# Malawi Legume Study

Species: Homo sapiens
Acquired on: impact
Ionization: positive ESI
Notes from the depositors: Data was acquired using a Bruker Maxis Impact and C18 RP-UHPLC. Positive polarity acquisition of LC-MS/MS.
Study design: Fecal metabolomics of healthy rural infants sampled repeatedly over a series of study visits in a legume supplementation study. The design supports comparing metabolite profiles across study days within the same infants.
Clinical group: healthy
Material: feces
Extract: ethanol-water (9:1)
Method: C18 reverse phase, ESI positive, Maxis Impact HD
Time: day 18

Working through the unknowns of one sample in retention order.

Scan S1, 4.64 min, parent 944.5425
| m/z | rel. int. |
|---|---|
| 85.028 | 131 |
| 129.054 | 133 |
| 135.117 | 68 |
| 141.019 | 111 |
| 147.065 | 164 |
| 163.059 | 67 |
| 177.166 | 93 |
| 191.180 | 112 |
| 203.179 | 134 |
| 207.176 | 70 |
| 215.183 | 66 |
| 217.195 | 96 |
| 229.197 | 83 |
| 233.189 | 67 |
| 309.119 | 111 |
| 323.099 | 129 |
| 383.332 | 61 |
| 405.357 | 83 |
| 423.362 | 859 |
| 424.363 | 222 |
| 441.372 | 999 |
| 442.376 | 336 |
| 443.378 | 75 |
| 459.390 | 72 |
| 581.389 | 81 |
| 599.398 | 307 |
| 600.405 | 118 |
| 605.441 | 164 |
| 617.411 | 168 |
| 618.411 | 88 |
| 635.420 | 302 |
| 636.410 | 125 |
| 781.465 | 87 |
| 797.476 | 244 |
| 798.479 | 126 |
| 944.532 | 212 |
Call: Low-mass fragments fit 147.065 C6H11O4+, 135.117 C10H15+, 85.028 C4H5O2+.

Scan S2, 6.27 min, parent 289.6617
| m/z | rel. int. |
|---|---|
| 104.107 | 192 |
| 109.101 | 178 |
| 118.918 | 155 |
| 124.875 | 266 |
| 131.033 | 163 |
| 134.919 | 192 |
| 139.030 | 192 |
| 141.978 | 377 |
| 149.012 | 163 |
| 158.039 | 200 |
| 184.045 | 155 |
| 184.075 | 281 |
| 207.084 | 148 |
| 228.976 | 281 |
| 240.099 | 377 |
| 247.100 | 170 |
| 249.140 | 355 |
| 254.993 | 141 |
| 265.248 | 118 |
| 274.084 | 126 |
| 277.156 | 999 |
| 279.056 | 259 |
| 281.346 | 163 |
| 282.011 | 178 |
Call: Unassigned.

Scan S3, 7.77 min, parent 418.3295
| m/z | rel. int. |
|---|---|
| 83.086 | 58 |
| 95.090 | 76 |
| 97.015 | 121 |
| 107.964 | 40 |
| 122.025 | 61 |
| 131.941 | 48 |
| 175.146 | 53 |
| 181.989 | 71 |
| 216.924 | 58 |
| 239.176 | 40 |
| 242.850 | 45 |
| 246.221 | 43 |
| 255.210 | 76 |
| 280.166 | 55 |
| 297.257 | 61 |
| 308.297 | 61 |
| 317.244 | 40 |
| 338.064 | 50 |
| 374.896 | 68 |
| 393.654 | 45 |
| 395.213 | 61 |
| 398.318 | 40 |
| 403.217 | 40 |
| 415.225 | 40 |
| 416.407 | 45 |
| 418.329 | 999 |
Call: Ion formula probably C24H45NNaO3+. Another ion of the same compound would help confirm this.

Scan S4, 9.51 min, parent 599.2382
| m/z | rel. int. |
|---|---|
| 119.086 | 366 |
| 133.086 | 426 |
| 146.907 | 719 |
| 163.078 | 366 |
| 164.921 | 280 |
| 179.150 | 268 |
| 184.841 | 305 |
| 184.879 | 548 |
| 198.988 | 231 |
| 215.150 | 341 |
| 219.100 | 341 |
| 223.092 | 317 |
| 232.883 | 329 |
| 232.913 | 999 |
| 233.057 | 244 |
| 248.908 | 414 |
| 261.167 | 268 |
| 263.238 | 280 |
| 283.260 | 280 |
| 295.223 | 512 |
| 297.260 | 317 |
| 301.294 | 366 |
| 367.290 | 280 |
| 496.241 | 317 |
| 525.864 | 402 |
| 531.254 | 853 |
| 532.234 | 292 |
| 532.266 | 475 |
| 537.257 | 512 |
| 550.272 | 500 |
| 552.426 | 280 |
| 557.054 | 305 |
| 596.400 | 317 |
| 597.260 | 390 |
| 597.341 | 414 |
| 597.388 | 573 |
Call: Low-mass fragments fit 133.086 C6H13O3+, 119.086 C9H11+. Possible markers: 133.086 (polyethylene glycol unit).

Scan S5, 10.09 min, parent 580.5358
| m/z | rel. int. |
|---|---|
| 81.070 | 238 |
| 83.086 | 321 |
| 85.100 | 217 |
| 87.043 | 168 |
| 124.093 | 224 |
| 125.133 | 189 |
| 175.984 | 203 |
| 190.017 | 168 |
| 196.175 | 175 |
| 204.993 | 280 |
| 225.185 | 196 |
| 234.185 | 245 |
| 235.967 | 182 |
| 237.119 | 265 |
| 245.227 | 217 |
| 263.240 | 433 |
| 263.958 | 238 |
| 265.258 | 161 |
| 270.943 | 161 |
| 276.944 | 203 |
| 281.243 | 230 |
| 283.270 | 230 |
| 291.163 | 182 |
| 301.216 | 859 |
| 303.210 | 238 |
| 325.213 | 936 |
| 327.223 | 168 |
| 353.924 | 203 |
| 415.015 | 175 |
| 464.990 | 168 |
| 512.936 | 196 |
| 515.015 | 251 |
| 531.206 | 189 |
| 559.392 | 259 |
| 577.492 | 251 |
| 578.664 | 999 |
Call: Low-mass fragments fit 125.133 C9H17+, 81.070 C6H9+.
